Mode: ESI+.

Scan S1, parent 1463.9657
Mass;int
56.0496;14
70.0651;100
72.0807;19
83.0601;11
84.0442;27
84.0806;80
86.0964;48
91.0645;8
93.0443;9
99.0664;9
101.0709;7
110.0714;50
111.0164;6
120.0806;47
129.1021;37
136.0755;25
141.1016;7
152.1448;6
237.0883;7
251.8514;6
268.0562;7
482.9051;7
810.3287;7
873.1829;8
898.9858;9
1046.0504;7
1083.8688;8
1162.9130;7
By mass alone: 141.1016 C7H13N2O+, 136.0755 C8H10NO+, 129.1021 C6H13N2O+, 120.0806 C8H10N+, 110.0714 C5H8N3+, 101.0709 C4H9N2O+, 99.0664 C3H7N4+, 93.0443 C5H5N2+, 86.0964 C5H12N+, 84.0806 C5H10N+, 84.0442 C4H6NO+, 83.0601 C4H7N2+, 72.0807 C4H10N+, 70.0651 C4H8N+, 56.0496 C3H6N+. Commonly read as 136.0755 (tyrosine immonium), 120.0806 (phenylalanine immonium), 110.0714 (histidine immonium), though other structures fit. RT = 7.7 min

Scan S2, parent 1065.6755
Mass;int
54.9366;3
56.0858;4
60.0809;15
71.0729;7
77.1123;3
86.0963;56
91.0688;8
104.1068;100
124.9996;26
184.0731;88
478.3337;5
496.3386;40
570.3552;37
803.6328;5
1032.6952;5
By mass alone: 104.1068 C5H14NO+, 86.0963 C5H12N+, 60.0809 C3H10N+. Commonly read as 104.1068 (choline), though other structures fit. RT = 7.6 min

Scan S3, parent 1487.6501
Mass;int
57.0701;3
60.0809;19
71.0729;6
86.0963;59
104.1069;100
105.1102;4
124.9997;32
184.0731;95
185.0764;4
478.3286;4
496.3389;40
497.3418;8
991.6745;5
By mass alone: 104.1069 C5H14NO+, 86.0963 C5H12N+, 60.0809 C3H10N+. Commonly read as 104.1069 (choline), though other structures fit. RT = 7.6 min

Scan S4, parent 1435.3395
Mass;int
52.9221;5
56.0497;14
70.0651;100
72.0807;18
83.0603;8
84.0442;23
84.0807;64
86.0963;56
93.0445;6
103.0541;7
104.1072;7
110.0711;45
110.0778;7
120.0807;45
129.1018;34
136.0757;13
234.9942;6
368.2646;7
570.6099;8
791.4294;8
By mass alone: 136.0757 C8H10NO+, 129.1018 C6H13N2O+, 120.0807 C8H10N+, 110.0711 C5H8N3+, 104.1072 C5H14NO+, 103.0541 C8H7+, 93.0445 C5H5N2+, 86.0963 C5H12N+, 84.0807 C5H10N+, 84.0442 C4H6NO+, 83.0603 C4H7N2+, 72.0807 C4H10N+, 70.0651 C4H8N+, 56.0497 C3H6N+. Commonly read as 120.0807 (phenylalanine immonium), 110.0711 (histidine immonium), 86.0963 (leucine or isoleucine immonium), though other structures fit. RT = 7.6 min

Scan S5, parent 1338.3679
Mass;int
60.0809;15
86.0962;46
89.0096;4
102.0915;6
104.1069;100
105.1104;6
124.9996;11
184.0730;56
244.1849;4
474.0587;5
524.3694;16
By mass alone: 104.1069 C5H14NO+, 102.0915 C5H12NO+, 86.0962 C5H12N+, 60.0809 C3H10N+. Commonly read as 104.1069 (choline), though other structures fit. RT = 8.2 min

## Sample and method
Species: Mus musculus
Mass spectrometer: Q Exactive
Study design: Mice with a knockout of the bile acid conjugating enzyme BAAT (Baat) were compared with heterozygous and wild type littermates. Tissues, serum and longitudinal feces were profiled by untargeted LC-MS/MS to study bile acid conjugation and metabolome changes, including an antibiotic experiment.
Extract: 70% methanol
Genotype: wild type
Material: blood serum
Project: BAAT knockout mouse metabolome
Keywords: Mouse, bile acid, BAAT
